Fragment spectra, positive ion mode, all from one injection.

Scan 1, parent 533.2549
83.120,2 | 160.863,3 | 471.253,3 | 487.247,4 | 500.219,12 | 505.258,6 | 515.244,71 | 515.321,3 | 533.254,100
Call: Ion C33H33N4O3+, likely [M+H]+ of C33H32N4O3; structure open. Likely class: Tetrapyrroles and derivatives. It comes off at 7.6 min.

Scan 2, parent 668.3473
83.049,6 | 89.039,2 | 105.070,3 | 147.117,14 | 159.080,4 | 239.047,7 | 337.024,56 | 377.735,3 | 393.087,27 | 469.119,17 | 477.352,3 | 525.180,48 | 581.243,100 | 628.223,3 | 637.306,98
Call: Tentative composition C34H56NO8P2+. Another ion of the same compound would help confirm this. It comes off at 7.3 min.

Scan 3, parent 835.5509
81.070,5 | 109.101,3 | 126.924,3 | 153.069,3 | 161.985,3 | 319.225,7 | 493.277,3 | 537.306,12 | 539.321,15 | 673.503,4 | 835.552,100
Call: Small ions: 109.101 C8H13+, 81.070 C6H9+. It comes off at 7.7 min.

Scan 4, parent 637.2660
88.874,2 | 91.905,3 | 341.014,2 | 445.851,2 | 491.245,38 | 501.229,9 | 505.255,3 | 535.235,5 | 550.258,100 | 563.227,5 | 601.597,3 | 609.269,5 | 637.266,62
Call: Tentative formulas, best first: C35H41O11+, score 0.38. It comes off at 7.5 min.

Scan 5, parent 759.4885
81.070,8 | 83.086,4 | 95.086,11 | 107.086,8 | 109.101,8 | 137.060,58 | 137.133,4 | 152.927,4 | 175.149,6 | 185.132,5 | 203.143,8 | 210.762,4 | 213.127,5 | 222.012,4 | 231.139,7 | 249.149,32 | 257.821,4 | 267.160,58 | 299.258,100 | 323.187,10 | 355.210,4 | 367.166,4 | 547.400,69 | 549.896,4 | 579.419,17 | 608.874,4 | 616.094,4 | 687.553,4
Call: Small ions: 109.101 C8H13+, 107.086 C8H11+, 95.086 C7H11+, 81.070 C6H9+. It comes off at 7.3 min.

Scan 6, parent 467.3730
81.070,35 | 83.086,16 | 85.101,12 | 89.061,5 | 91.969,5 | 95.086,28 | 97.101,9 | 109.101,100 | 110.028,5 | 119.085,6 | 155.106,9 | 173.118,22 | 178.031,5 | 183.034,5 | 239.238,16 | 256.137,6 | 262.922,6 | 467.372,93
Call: Tentative composition C28H51O5+. It comes off at 7.6 min.

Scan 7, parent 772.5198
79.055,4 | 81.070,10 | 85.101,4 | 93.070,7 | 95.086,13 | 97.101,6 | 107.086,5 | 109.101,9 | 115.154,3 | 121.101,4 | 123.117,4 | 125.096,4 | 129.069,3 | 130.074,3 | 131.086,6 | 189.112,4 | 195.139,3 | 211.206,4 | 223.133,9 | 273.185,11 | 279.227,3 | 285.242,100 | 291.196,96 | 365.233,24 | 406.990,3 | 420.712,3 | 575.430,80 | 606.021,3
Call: Small ions: 131.086 C10H11+, 109.101 C8H13+, 95.086 C7H11+, 93.070 C7H9+, 81.070 C6H9+. It comes off at 7.6 min.

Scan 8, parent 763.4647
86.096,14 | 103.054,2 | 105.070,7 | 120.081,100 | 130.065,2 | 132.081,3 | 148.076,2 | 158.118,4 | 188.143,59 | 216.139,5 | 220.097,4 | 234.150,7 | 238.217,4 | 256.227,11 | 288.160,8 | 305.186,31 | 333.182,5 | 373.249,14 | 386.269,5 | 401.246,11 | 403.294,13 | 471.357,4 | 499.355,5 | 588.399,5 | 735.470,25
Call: Ion C43H63N4O8+, likely [M+H]+ of C43H62N4O8; structure open. Likely class: Peptidomimetics. It comes off at 7.5 min.

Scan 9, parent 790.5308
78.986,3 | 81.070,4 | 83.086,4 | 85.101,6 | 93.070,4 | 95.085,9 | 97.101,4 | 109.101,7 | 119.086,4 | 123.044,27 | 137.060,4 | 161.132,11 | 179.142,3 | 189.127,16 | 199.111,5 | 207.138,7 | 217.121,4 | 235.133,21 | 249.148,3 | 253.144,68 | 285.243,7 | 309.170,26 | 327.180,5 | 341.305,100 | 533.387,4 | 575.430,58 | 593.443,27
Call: Small ions: 161.132 C12H17+, 123.044 C7H7O2+, 109.101 C8H13+, 95.085 C7H11+, 85.101 C6H13+. It comes off at 7.4 min.

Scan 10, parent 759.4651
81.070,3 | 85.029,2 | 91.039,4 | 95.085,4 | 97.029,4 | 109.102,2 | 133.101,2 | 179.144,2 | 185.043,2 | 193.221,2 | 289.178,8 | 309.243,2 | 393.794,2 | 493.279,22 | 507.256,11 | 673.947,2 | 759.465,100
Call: Tentative composition C41H68NaO11+. Another ion of the same compound would help confirm this. It comes off at 7.4 min.

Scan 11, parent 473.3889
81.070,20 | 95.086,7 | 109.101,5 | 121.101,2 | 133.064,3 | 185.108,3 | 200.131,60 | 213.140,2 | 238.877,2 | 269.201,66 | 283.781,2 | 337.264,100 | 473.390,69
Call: Tentative formulas, best first: C33H49N2+, score 0.77. Small ions: 95.086 C7H11+, 81.070 C6H9+. It comes off at 7.3 min.

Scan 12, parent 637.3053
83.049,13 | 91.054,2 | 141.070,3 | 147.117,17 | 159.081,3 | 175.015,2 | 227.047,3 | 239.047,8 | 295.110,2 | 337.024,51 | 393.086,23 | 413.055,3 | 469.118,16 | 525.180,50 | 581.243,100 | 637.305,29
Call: Tentatively CC(C)(C)c1ccc(OP2(=O)OCC3(CO2)COP(=O)(Oc2ccc(C(C)(C)C)cc2C(C)(C)C)OC3)c(C(C)(C)C)c1 (C33H50O8P2, [M+H]+). Likely class: Organic phosphoric acids and derivatives. It comes off at 7.3 min.
Possible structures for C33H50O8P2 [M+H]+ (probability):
CC(C)(C)c1ccc(OP2(=O)OCC3(CO2)COP(=O)(Oc2ccc(C(C)(C)C)cc2C(C)(C)C)OC3)c(C(C)(C)C)c1: 65%
not listed: 35%

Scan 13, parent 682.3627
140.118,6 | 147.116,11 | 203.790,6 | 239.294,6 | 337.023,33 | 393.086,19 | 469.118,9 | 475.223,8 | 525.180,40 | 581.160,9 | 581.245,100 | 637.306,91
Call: Precursor loses C2H7N to 637.306. Small ions: 147.116 C11H15+. It comes off at 7.3 min.

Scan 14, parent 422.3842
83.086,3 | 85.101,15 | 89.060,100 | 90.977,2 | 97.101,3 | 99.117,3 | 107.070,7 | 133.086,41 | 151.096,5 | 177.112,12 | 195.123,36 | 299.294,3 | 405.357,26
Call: Tentatively 2-[2-[2-(2-pentadecoxyethoxy)ethoxy]ethoxy]ethanol, CCCCCCCCCCCCCCCOCCOCCOCCOCCO or a related isomer (C23H48O5, [M+NH4]+). Likely class: Organooxygen compounds. It comes off at 7.6 min.
Possible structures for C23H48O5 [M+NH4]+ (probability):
2-[2-[2-(2-pentadecoxyethoxy)ethoxy]ethoxy]ethanol, CCCCCCCCCCCCCCCOCCOCCOCCOCCO: 52%
not listed: 48%

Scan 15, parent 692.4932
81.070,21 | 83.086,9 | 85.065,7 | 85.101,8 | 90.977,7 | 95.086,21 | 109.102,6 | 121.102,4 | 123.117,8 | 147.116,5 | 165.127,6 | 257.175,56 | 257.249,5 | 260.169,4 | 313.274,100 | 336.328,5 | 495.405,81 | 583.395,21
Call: Small ions: 123.117 C9H15+, 95.086 C7H11+, 85.101 C6H13+, 83.086 C6H11+, 81.070 C6H9+. It comes off at 7.7 min.

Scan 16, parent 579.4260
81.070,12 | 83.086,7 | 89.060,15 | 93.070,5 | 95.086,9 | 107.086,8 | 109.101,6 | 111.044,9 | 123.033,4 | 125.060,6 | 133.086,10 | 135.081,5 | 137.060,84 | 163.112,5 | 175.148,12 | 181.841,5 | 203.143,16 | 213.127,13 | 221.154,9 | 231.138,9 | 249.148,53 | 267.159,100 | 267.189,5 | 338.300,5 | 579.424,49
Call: Ion C34H59O7+, likely [M+H]+ of C34H58O7; structure open. It comes off at 7.3 min.

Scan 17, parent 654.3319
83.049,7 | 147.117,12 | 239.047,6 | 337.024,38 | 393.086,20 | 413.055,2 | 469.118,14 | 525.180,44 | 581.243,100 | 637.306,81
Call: Tentatively CC(C)(C)c1ccc(OP2(=O)OCC3(CO2)COP(=O)(Oc2ccc(C(C)(C)C)cc2C(C)(C)C)OC3)c(C(C)(C)C)c1 (C33H50O8P2, [M+NH4]+). Likely class: Organic phosphoric acids and derivatives. It comes off at 7.3 min.
Possible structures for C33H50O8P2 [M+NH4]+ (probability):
CC(C)(C)c1ccc(OP2(=O)OCC3(CO2)COP(=O)(Oc2ccc(C(C)(C)C)cc2C(C)(C)C)OC3)c(C(C)(C)C)c1: 66%
not listed: 34%

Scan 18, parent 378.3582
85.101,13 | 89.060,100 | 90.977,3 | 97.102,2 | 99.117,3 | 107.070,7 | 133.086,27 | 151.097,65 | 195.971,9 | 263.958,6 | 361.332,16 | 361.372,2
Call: Tentatively 2-[2-(2-pentadecoxyethoxy)ethoxy]ethanol, CCCCCCCCCCCCCCCOCCOCCOCCO or a related isomer (C21H44O4, [M+NH4]+). Likely class: Organooxygen compounds. It comes off at 7.6 min.
Possible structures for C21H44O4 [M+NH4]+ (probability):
2-[2-(2-pentadecoxyethoxy)ethoxy]ethanol, CCCCCCCCCCCCCCCOCCOCCOCCO: 56%
not listed: 44%

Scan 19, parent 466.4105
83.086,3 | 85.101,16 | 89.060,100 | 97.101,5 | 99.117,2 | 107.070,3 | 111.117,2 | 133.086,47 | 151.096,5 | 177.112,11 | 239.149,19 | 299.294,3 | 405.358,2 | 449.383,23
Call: Tentatively CCCCCCCCCCCCCCCOCCOCCOCCOCCOCCO or a related isomer (C25H52O6, [M+NH4]+). Likely class: Organooxygen compounds. It comes off at 7.5 min.
Possible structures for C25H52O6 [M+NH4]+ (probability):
CCCCCCCCCCCCCCCOCCOCCOCCOCCOCCO: 54%
not listed: 46%

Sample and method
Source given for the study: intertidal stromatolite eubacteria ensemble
Instrument: Q Exactive
Preparation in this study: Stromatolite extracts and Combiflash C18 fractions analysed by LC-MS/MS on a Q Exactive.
Setting: intertidal pool
Data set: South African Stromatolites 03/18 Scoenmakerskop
